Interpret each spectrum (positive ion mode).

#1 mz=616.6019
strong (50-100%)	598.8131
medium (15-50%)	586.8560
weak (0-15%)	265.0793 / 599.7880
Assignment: Composition C41H78NO2+; not identified further. A better scan would help confirm this. Some main peaks are unassigned, so the spectrum may be mixed. Retention 3798 s.

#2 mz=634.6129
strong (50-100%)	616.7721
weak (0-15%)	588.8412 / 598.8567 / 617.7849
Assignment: Composition C41H80NO3+; not identified further. A better scan would help confirm this. Some main peaks are unassigned, so the spectrum may be mixed. Retention 3800 s.

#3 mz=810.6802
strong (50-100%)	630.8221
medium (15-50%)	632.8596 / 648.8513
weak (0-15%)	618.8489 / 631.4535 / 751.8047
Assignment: Best ion formula, uncertain: C48H92NO8+. Some main peaks are unassigned, so the spectrum may be mixed. Retention 3800 s.

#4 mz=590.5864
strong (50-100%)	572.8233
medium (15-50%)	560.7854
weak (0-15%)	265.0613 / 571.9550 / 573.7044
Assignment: Composition C39H76NO2+; not identified further. A better scan would help confirm this. Some main peaks are unassigned, so the spectrum may be mixed. Retention 3802 s.

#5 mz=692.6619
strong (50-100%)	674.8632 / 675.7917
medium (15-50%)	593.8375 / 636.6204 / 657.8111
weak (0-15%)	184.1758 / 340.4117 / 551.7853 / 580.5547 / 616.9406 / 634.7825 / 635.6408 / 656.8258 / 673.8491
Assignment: Likely inorganic or metal-containing ion. A better scan would help confirm this. Estimated probability 0.77. Retention 3804 s.

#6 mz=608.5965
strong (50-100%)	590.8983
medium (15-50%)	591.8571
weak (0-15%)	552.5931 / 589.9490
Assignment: Composition C39H78NO3+; not identified further. A better scan would help confirm this. Retention 3804 s.

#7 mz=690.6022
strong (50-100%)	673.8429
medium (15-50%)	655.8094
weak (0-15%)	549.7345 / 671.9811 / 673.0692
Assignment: Composition C43H80NO5+; not identified further. A better scan would help confirm this. Some main peaks are unassigned, so the spectrum may be mixed. Retention 3808 s.

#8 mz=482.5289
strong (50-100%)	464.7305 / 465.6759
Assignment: Likely inorganic or metal-containing ion. Estimated probability 0.80. Retention 3812 s.

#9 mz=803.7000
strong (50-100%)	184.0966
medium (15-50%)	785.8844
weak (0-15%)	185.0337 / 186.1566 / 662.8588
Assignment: Ion C46H96N2O6P+, likely [M+H]+ of C46H95N2O6P; structure open. A better scan would help confirm this. Estimated probability 0.76. Retention 3813 s.
Assigned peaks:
184.0966: C9H14NO3+

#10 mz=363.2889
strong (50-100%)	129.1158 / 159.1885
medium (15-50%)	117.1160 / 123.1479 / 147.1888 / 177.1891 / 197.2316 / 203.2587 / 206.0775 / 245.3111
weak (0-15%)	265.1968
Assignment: Composition C23H39O3+; not identified further. A better scan would help confirm this. Some main peaks are unassigned, so the spectrum may be mixed. Retention 3813 s.

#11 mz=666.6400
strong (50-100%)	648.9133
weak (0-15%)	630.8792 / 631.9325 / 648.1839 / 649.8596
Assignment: Best ion formula, uncertain: C42H84NO4+. A better scan would help confirm this. Retention 3817 s.

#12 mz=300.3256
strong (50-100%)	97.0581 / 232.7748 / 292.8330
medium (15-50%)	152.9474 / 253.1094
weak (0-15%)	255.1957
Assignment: Best ion formula, uncertain: C19H42NO+. A better scan would help confirm this. Some main peaks are unassigned, so the spectrum may be mixed. Retention 3819 s.

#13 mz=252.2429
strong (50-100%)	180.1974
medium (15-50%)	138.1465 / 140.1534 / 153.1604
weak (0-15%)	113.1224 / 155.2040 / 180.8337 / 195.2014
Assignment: Composition C15H30N3+; not identified further. A better scan would help confirm this. Some main peaks are unassigned, so the spectrum may be mixed. Retention 3820 s.

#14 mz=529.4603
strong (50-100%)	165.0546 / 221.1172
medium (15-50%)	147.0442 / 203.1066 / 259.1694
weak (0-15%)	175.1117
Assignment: [M+H]+ of C35H60O3; a weak lead is CCCCCCCCCCCCCCCCCCOC(=O)C=Cc1cc(C(C)(C)C)c(O)c(C(C)(C)C)c1 or something close to it. Likely class: Fatty Acyls. Estimated probability 0.70. Retention 3821 s.
Possible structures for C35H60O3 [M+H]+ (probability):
CCCCCCCCCCCCCCCCCCOC(=O)C=Cc1cc(C(C)(C)C)c(O)c(C(C)(C)C)c1, p=70%
other, p=30%
Assigned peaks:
147.0442: C9H7O2+
165.0546: C9H9O3+
175.1117: C12H15O+
203.1066: C13H15O2+
221.1172: C13H17O3+
259.1694: C17H23O2+

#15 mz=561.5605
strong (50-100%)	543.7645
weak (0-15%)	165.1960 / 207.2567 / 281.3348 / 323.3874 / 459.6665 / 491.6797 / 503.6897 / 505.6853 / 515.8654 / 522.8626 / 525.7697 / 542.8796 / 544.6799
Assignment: Best ion formula, uncertain: C38H73O2+. A better scan would help confirm this. Some main peaks are unassigned, so the spectrum may be mixed. Retention 3826 s.

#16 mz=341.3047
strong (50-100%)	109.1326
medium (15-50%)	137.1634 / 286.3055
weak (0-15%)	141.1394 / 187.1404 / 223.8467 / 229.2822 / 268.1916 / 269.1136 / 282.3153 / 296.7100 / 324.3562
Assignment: Best ion formula, uncertain: C21H41O3+. A better scan would help confirm this. Some main peaks are unassigned, so the spectrum may be mixed. Retention 3827 s.

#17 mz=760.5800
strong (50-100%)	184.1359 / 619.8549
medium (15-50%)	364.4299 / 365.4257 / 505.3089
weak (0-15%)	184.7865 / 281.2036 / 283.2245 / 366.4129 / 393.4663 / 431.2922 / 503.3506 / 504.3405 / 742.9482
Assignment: Best ion formula, uncertain: C42H83NO8P+. Some main peaks are unassigned, so the spectrum may be mixed. Retention 3827 s.

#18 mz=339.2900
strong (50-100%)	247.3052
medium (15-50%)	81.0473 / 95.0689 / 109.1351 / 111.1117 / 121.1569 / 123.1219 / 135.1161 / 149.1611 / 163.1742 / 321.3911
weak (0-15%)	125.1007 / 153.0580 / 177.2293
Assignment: Composition C21H39O3+; not identified further. A better scan would help confirm this. Retention 3828 s.

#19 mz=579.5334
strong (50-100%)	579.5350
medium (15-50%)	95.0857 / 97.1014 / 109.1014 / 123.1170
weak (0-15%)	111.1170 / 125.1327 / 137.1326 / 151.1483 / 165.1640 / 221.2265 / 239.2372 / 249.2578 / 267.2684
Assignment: Best ion formula, uncertain: C37H71O4+. Retention 3828 s.
Assigned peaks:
95.0857: C7H11+
97.1014: C7H13+
109.1014: C8H13+
111.1170: C8H15+
123.1170: C9H15+
125.1327: C9H17+
137.1326: C10H17+
151.1483: C11H19+
165.1640: C12H21+
221.2265: C16H29+
239.2372: C16H31O+
249.2578: C18H33+
267.2684: C18H35O+
579.5350: C37H71O4+ (precursor)

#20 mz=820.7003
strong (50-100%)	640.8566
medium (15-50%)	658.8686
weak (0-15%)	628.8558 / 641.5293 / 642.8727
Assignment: Composition C50H94NO7+; not identified further. A better scan would help confirm this. Some main peaks are unassigned, so the spectrum may be mixed. Retention 3834 s.

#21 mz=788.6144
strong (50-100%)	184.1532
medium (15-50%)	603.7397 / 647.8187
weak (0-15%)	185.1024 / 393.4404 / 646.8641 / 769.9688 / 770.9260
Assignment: Best ion formula, uncertain: C44H87NO8P+. Some main peaks are unassigned, so the spectrum may be mixed. Retention 3835 s.

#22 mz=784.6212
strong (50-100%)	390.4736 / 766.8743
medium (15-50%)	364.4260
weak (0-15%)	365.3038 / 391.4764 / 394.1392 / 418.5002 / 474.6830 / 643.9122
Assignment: Best ion formula, uncertain: C45H87NO7P+. Some main peaks are unassigned, so the spectrum may be mixed. Retention 3837 s.

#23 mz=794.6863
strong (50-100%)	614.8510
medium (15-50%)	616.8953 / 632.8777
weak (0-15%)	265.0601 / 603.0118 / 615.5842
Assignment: Composition C48H92NO7+; not identified further. A better scan would help confirm this. Some main peaks are unassigned, so the spectrum may be mixed. Retention 3838 s.

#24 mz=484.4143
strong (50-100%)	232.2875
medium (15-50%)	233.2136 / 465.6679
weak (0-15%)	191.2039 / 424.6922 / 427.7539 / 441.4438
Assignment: Best ion formula, uncertain: C32H54NO2+. A better scan would help confirm this. Retention 3841 s.

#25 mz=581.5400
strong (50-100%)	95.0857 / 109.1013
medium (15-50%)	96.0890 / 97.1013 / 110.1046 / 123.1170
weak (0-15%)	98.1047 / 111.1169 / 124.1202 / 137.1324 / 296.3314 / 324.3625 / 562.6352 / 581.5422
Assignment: Low-mass fragments fit 137.1324 C10H17+, 123.1170 C9H15+, 111.1169 C8H15+, 109.1013 C8H13+, 97.1013 C7H13+, 95.0857 C7H11+. Candidate ion formulas, none certain: C39H69N2O+ (score 0.11, explains 68%). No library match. Retention 3841 s.

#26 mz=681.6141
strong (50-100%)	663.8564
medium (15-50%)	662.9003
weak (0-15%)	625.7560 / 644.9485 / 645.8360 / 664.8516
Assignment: Best ion formula, uncertain: C41H81N2O5+. This ion alone may not settle the call. Some main peaks are unassigned, so the spectrum may be mixed. Retention 3844 s.

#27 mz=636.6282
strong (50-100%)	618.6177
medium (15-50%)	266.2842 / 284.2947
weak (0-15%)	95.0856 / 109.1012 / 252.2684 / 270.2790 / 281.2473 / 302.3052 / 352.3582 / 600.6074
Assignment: Tentatively the lipid Cer 41:1;O2 (C41H81NO3, [M+H]+). Estimated probability 0.55. Retention 3844 s.
Assigned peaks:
266.2842: C18H36N+
270.2790: C17H36NO+
284.2947: C18H38NO+
302.3052: C18H40NO2+
600.6074: C41H78NO+ loss of 2 H2O
618.6177: C41H80NO2+ loss of H2O

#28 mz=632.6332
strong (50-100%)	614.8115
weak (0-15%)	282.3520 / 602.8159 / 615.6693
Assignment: Composition C42H82NO2+; not identified further. A better scan would help confirm this. Some main peaks are unassigned, so the spectrum may be mixed. Retention 3844 s.

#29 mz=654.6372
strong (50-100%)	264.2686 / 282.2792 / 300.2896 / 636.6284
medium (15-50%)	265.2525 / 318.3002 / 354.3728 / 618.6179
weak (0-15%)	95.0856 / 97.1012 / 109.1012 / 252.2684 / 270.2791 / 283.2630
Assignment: Likely the lipid Cer 41:0;O3 (C41H83NO4, [M+H]+). Estimated probability 0.78. Retention 3848 s.
Assigned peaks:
95.0856: C7H11+
97.1012: C7H13+
109.1012: C8H13+
252.2684: C17H34N+
264.2686: C18H34N+
265.2525: C18H33O+
282.2792: C18H36NO+
300.2896: C18H38NO2+
318.3002: C18H40NO3+
354.3728: C23H48NO+
618.6179: C41H80NO2+ loss of 2 H2O
636.6284: C41H82NO3+ loss of H2O

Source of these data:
Organism or sample type: Homo sapiens
Mass spectrometer: LTQ Orbitrap Velos
Material: primary human airway epithelial cells
Treatment: mock infection
Method: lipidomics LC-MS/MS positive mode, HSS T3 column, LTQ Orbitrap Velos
Time: 12 h
Data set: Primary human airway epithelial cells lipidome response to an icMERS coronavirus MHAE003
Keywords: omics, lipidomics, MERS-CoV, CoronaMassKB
